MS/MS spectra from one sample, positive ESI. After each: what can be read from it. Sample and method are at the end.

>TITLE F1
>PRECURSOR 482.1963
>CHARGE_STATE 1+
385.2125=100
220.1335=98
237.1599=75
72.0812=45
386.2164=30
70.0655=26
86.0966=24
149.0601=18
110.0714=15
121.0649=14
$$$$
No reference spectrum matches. Tentative formulas, best first: C22H32N3O7S+ (score 0.51, explains 94%). Top candidate: [M+H]+ of C22H31N3O7S. If C22H32N3O7S+: fragments: 385.2125 C22H29N2O4+, 237.1599 C13H21N2O2+, 220.1335 C13H18NO2+, 149.0601 C9H9O2+, 121.0649 C8H9O+, 110.0714 C5H8N3+, 86.0966 C5H12N+, 72.0812 C4H10N+, 70.0655 C4H8N+. Retention time: 2.8 min.

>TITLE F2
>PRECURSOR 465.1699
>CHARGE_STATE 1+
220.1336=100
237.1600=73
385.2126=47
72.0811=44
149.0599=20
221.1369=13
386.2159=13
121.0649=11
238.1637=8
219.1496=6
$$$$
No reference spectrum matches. Tentative formulas, best first: C22H29N2O7S+ (score 0.40, explains 83%). Mass differences fit SO3 to 385.2126. Small ions: 121.0649 C8H9O+, 72.0811 C4H10N+. Retention time: 2.8 min.

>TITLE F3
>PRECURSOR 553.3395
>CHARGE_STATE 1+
311.1758=100 [C19H23N2O2+]
191.0704=90 [C11H11O3+]
86.0966=88 [C5H12N+]
120.0810=64 [C8H10N+]
84.0809=51 [C5H10N+]
151.0868=50 [C8H11N2O+]
264.1234=49 [C14H18NO4+]
126.0221=40
341.1860=35 [C20H25N2O3+]
264.1710=35 [C14H22N3O2+]
$$$$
Ion C31H45N4O5+, likely [M+H]+ of C31H44N4O5; structure open. This scan alone may not settle the call. Retention time: 2.8 min.

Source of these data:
Species: Mus musculus
Acquired on: Q Exactive
Method: C18 positive mode DDA Q Exactive
Material: feces
Project: Maternal Infant Mouse Antibiotics
MassIVE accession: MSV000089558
